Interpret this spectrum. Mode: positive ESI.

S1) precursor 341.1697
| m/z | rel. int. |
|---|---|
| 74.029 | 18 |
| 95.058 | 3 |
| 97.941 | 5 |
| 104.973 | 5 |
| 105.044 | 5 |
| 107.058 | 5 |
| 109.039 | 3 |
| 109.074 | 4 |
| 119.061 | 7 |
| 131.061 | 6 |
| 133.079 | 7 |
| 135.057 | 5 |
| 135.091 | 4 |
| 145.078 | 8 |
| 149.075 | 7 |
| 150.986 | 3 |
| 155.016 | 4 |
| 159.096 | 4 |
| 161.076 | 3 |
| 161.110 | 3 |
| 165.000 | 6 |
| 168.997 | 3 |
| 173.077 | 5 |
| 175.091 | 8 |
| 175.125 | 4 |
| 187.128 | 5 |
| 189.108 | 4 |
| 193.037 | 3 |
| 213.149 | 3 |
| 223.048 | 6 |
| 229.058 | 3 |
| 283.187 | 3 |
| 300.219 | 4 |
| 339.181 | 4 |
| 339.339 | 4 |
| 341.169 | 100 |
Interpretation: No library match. No formula scored well. By mass alone: 135.091 C8H11N2+, 131.061 C8H7N2+, 119.061 C7H7N2+, 109.039 C5H5N2O+. RT = 6.8 min

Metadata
Species: Sarcophyton glaucum
Acquired on: maXis
Preparation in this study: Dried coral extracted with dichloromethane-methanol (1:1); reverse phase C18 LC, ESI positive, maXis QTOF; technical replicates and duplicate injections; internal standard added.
Strain: S. glaucum clade D
Method: C18 reverse phase, ESI positive, maXis
Material: soft coral crude extract
Latitude and longitude as deposited: 7.08 N, 134.26 E
Setting: Turtle Cove
Extract: dichloromethane-methanol (1:1)
Title: Sarcophyton coral samples from Palau
